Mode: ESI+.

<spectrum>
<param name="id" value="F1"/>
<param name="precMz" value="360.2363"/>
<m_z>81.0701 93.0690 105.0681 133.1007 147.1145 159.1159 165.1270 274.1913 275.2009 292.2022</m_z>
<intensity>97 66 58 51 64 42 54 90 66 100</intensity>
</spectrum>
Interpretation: Ion C18H34NO6+, likely [M+NH4]+ of C18H30O6; structure open. tR 2.6 min.
Peak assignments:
  165.1270: C11H17O+ (loss of C7H17NO5)
  159.1159: C12H15+
  133.1007: C10H13+
  93.0690: C7H9+
  81.0701: C6H9+

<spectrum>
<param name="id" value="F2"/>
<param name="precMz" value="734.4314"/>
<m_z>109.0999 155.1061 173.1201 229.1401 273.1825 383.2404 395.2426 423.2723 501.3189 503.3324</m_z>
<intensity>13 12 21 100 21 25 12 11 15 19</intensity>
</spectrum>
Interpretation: By mass alone: 155.1061 C9H15O2+, 109.0999 C8H13+. tR 2.8 min.

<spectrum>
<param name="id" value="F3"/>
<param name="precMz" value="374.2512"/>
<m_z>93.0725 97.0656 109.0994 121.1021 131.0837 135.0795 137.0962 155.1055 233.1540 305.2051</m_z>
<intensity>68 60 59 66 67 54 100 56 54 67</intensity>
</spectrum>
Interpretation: Ion C23H36NOS+, likely [M+H]+ of C23H35NOS; structure open. tR 2.8 min.

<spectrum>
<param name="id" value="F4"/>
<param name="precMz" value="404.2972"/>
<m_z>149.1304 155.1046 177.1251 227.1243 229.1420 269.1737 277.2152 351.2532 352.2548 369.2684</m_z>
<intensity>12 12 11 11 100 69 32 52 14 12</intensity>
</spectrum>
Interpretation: Unassigned. tR 3.0 min.

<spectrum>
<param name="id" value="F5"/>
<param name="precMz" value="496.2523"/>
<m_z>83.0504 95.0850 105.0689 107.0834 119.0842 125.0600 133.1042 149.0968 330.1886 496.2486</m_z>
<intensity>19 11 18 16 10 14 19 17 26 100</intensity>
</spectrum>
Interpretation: Best ion formula, uncertain: C25H38NO9+. tR 3.2 min.

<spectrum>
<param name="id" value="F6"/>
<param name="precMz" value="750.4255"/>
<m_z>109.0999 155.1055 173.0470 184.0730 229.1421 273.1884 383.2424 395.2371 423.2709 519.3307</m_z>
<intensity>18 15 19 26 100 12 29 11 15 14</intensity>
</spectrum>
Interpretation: By mass alone: 155.1055 C9H15O2+, 109.0999 C8H13+. tR 3.3 min.

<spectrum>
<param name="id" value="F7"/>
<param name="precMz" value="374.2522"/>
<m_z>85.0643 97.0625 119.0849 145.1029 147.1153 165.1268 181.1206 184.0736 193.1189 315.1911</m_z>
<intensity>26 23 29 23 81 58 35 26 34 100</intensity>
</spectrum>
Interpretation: By mass alone: 165.1268 C11H17O+, 147.1153 C11H15+, 119.0849 C9H11+, 85.0643 C5H9O+. tR 3.5 min.

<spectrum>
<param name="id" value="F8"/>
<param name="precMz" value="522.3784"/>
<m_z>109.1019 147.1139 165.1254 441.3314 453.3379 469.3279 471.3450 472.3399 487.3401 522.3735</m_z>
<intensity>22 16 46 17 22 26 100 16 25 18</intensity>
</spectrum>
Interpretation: Best ion formula, uncertain: C30H52NO6+. tR 3.5 min.

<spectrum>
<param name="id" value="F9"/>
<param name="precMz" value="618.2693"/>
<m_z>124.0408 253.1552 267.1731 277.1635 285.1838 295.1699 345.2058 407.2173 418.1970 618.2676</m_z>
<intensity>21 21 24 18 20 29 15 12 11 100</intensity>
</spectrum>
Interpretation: Best ion formula, uncertain: C35H40NO9+. tR 3.6 min.

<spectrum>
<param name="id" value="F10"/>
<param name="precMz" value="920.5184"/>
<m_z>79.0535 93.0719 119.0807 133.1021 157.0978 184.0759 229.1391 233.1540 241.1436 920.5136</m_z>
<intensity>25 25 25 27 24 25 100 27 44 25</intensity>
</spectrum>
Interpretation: Best ion formula, uncertain: C45H78NO18+. tR 3.6 min.

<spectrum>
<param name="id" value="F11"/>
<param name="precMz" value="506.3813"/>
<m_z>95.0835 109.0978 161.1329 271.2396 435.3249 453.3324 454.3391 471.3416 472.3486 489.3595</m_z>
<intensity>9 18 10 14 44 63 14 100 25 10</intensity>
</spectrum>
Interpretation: Losses from the precursor: H2O + NH3 to 471.3416. tR 3.6 min.

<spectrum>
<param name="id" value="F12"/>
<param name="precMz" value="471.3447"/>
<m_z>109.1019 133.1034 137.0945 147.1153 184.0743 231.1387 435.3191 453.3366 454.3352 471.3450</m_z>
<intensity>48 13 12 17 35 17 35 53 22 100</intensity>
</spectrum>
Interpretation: By mass alone: 147.1153 C11H15+. tR 3.7 min.

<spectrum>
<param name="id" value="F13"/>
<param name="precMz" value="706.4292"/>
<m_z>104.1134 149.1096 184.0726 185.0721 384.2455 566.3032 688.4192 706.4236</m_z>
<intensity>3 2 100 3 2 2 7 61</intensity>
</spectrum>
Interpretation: Best ion formula, uncertain: C35H65NO11P+. tR 3.7 min.
Peak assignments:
  706.4236: C35H65NO11P+ precursor
  184.0726: C5H15NO4P+

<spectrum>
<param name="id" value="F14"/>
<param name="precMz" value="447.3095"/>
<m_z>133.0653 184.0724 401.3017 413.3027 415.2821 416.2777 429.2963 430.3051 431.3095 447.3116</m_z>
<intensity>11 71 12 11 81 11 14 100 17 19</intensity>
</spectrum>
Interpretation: Losses from the precursor: H2O to 429.2963, CH4O to 415.2821, CH2O2 to 401.3017. tR 3.8 min.

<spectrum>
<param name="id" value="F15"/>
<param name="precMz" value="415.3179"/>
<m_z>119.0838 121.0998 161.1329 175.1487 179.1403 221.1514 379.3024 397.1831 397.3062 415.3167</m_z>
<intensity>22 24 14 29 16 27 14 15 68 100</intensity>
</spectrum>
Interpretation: Losses from the precursor: H2O to 397.3062. tR 3.9 min.

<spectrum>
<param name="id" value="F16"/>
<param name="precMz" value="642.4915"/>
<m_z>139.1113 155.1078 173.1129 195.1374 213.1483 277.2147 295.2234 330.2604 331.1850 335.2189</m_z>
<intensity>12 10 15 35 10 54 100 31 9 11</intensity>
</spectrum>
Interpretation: Best ion formula, uncertain: C36H68NO8+. tR 3.9 min.
Peak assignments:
  335.2189: C20H31O4+
  330.2604: C18H36NO4+
  277.2147: C18H29O2+
  195.1374: C12H19O2+
  139.1113: C9H15O+

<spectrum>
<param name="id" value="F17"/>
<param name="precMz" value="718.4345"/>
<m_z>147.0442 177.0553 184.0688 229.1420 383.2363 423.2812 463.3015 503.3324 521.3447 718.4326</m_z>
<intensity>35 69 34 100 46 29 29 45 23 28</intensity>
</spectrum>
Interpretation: Best ion formula, uncertain: C36H64NO13+. tR 3.9 min.
Peak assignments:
  718.4326: C36H64NO13+ precursor
  521.3447: C30H49O7+ (loss of C6H15NO6)
  463.3015: C27H43O6+
  229.1420: C12H21O4+
  177.0553: C13H7N+•

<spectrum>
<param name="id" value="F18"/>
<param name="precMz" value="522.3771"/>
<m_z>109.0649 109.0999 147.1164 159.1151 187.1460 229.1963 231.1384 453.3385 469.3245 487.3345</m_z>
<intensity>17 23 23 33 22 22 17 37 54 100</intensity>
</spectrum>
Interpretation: Best ion formula, uncertain: C30H52NO6+. This spectrum alone may not be enough to confirm it. tR 4.0 min.

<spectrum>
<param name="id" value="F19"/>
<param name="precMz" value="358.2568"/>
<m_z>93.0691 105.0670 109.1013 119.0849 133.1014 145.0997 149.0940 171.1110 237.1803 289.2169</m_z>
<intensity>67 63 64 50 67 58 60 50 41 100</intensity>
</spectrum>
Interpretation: Best ion formula, uncertain: C19H36NO5+. A better scan would help confirm this. tR 4.1 min.

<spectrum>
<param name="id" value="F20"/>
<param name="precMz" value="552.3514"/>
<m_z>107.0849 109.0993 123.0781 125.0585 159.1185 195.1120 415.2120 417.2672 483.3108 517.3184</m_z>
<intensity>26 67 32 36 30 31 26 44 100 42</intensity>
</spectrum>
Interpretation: Best ion formula, uncertain: C30H50NO8+. tR 4.1 min.

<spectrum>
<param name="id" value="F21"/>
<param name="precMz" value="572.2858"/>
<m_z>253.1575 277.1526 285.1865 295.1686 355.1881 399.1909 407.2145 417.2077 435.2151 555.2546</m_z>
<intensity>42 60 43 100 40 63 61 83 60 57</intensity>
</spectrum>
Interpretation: Ion C31H42NO9+, likely [M+NH4]+ of C31H38O9; structure open. Class: Prenol lipids. tR 4.1 min.
Peak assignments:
  555.2546: C31H39O9+ (loss of NH3)
  435.2151: C27H31O5+ (loss of C4H11NO4)
  417.2077: C20H33O9+ (loss of C11H9N)
  355.1881: C22H27O4+
  295.1686: C20H23O2+
  253.1575: C18H21O+

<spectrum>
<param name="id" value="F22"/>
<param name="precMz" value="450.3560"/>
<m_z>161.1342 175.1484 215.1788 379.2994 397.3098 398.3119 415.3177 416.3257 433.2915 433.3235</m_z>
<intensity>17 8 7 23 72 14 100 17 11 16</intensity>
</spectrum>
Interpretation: Losses from the precursor: H2O + NH3 to 415.3177. tR 4.2 min.

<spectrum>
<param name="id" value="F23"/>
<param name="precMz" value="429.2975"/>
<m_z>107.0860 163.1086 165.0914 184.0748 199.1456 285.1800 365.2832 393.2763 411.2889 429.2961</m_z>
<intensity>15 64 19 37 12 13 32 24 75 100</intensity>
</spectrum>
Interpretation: No annotation. tR 4.2 min.

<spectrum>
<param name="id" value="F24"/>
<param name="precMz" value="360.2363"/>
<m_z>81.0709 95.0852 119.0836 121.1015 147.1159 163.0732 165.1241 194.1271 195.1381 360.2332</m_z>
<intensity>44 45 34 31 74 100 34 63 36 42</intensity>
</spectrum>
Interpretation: By mass alone: 147.1159 C11H15+, 95.0852 C7H11+. tR 4.3 min.

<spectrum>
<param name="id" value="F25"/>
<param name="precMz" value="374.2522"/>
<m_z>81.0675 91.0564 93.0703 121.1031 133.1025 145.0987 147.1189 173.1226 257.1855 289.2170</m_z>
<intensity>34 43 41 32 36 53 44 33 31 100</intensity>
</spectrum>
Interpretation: Best ion formula, uncertain: C19H36NO6+. A better scan would help confirm this. tR 4.3 min.

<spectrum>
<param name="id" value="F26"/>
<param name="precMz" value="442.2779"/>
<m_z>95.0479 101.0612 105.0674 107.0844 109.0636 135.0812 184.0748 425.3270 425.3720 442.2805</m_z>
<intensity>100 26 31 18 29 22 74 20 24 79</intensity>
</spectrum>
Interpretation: By mass alone: 107.0844 C8H11+. tR 4.6 min.

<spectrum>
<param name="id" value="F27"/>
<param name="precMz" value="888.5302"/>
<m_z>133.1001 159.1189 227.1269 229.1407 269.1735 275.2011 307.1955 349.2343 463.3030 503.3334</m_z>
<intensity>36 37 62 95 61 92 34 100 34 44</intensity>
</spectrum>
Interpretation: By mass alone: 133.1001 C10H13+. tR 4.6 min.

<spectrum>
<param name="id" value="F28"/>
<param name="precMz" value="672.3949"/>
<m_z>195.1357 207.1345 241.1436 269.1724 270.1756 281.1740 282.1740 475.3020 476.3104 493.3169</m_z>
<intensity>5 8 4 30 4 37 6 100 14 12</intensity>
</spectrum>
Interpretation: Best ion formula, uncertain: C34H58NO12+. tR 4.7 min.
Peak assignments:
  493.3169: C31H43NO4+•
  476.3104: C28H44O6+•
  475.3020: C28H43O6+ (loss of C6H15NO6)
  281.1740: C16H25O4+
  269.1724: C15H25O4+
  195.1357: C12H19O2+

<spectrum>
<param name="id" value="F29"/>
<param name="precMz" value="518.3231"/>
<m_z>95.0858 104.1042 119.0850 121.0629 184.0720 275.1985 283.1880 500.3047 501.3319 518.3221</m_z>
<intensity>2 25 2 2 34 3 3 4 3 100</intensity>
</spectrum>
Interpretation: Ion C26H49NO7P+, likely [M+H]+ of C26H48NO7P; structure open. Class: Glycerophospholipids. tR 4.7 min.
Peak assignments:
  518.3221: C26H49NO7P+ precursor
  283.1880: C16H27O4+
  275.1985: C18H27O2+
  184.0720: C5H15NO4P+
  119.0850: C9H11+
  95.0858: C7H11+

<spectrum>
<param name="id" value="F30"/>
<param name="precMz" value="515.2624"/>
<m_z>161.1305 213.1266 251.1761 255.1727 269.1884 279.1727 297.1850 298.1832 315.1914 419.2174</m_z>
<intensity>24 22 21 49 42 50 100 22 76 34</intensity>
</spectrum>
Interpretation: Unassigned. tR 4.7 min.

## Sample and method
Organism: Euphorbia acanthothamnos
Instrument: maXis
Study design: Pooled ethyl acetate extracts of 43 Euphorbia species from a botanical garden greenhouse were profiled by LC-MS/MS to compare specialized metabolite diversity across species and subgeneric clades. The design is a species survey with one pooled extract per species.
Preparation in this study: Frozen whole plants ground, extracted with ethyl acetate then acetonitrile under sonication, redissolved at 10 mg/ml in methanol/acetonitrile 3:7 with ammonium formate; qTOF maXis II, ESI positive, reverse phase C18.
Method: LC-MS/MS reverse phase C18, ESI positive, qTOF maXis II
Extract: ethyl acetate then acetonitrile
Material: whole plant, pooled specimens
Setting: botanical garden greenhouse
Title: Metabolomic profiles of 43 Euphorbia species
Keywords: Euphorbia, LC-MS
